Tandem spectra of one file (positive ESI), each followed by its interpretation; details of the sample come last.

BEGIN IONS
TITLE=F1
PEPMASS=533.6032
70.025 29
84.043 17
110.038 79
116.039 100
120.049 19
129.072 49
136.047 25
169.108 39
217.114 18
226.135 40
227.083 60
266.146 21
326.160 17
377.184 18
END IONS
Fragments with one fitting formula: 169.108 C7H13N4O+. tR 9.6 min.

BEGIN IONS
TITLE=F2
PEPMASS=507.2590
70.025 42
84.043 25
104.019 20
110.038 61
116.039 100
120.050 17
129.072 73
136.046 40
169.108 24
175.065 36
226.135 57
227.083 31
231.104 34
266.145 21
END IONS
Fragments with one fitting formula: 169.108 C7H13N4O+. tR 9.7 min.

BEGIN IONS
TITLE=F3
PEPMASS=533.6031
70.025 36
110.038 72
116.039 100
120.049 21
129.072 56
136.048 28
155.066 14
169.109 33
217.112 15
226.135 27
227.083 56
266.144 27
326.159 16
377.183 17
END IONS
Unassigned. tR 9.7 min.

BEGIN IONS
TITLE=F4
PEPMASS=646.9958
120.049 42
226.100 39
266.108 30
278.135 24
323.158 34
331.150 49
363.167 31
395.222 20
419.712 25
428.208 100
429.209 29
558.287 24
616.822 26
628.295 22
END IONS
Unknown. tR 9.5 min.

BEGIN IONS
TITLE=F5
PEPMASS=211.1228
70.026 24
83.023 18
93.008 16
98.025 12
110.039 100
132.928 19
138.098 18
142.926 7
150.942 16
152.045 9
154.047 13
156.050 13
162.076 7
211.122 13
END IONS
Unassigned. tR 9.8 min.

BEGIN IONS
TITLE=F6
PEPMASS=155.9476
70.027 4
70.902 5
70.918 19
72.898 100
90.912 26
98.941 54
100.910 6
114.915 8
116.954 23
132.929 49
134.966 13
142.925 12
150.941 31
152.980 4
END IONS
Likely inorganic or metal-containing ion. (p = 0.80). tR 9.6 min.

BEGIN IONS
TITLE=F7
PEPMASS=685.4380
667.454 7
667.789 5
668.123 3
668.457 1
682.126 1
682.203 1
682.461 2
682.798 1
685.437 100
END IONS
The ion is C42H63NaO4P+. Another ion of the same compound would help confirm this. tR 8.3 min.

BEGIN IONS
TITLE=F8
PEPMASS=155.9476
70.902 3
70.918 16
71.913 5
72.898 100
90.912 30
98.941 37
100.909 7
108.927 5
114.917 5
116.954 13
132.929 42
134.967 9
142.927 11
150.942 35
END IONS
Likely inorganic or metal-containing ion. (p = 0.80). tR 9.6 min.

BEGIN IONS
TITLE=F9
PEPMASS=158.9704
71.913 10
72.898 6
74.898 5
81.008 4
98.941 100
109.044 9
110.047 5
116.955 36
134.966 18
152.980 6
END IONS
Likely inorganic or metal-containing ion. (p = 0.80). tR 9.7 min.

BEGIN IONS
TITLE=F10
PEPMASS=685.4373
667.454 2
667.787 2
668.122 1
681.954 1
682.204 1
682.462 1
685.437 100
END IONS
Best ion formula, uncertain: C42H63NaO4P+. Another ion of the same compound would help confirm this. tR 8.3 min.

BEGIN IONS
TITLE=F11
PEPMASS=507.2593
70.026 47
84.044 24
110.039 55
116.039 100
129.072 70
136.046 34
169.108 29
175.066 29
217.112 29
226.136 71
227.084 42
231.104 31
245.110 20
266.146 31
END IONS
Fragments with one fitting formula: 169.108 C7H13N4O+, 84.044 C4H6NO+. Commonly read as 84.044 (glutamate or glutamine fragment), though other structures fit. tR 9.7 min.

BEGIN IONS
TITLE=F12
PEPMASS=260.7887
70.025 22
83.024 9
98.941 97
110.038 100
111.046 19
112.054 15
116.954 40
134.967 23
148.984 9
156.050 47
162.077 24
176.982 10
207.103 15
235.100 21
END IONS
Unassigned. tR 9.9 min.

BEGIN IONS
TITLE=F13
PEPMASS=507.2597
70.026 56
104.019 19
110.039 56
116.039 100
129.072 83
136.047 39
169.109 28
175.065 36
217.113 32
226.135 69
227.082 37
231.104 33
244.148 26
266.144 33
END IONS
Unassigned. tR 9.7 min.

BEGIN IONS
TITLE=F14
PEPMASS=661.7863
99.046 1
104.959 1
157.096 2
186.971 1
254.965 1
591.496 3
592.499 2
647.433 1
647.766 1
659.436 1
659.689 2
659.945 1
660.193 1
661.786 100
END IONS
Likely inorganic or metal-containing ion. This scan alone may not settle the call. (p = 0.78). tR 9.0 min.

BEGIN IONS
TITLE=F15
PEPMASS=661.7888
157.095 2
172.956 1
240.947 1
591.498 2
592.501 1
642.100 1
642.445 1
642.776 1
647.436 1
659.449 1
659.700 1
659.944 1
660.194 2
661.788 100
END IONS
Likely inorganic or metal-containing ion. This scan alone may not settle the call. (p = 0.64). tR 8.9 min.

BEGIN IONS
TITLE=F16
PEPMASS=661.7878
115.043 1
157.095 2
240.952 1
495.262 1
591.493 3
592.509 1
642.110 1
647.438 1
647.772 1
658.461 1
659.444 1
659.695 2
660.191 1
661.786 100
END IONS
Likely inorganic or metal-containing ion. This scan alone may not settle the call. (p = 0.77). tR 9.0 min.

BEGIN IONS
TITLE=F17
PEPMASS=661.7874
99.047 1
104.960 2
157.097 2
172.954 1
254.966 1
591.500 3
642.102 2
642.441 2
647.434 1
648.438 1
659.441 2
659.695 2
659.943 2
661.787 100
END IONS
Likely inorganic or metal-containing ion. This scan alone may not settle the call. (p = 0.68). tR 8.9 min.

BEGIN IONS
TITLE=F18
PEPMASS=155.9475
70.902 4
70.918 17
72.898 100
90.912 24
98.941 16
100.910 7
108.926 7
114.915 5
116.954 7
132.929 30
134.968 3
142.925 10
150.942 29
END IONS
Likely inorganic or metal-containing ion. (p = 0.80). tR 9.5 min.

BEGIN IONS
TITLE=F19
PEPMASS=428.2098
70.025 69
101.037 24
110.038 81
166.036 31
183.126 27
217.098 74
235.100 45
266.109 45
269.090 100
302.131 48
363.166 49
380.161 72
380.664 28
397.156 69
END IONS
Likely calcium adduct ion: CaC17H39NO6Cl+. (p = 0.59). tR 9.5 min.

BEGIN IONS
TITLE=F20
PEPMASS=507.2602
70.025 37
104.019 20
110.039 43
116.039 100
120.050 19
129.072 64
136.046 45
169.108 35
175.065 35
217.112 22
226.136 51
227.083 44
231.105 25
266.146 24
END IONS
Fragments with one fitting formula: 169.108 C7H13N4O+. tR 9.6 min.

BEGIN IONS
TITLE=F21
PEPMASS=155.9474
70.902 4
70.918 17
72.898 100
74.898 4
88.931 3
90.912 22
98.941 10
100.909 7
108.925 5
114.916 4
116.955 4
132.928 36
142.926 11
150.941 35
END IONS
Likely inorganic or metal-containing ion. (p = 0.80). tR 9.5 min.

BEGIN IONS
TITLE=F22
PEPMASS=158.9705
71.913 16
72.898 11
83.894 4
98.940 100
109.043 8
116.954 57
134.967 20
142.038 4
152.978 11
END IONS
Likely inorganic or metal-containing ion. (p = 0.80). tR 9.7 min.

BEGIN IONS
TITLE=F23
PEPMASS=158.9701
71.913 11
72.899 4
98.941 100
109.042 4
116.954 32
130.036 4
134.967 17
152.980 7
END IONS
Likely inorganic or metal-containing ion. (p = 0.80). tR 9.8 min.

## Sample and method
Organism or sample type: Paenibacillus
Acquired on: impact HD
Preparation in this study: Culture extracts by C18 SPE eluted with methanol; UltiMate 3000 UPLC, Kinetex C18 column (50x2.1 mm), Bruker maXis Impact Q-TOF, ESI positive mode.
Sample metadata: material: bacterial culture extract; time: 48 h; treatment: no additive; medium: BHI
Study: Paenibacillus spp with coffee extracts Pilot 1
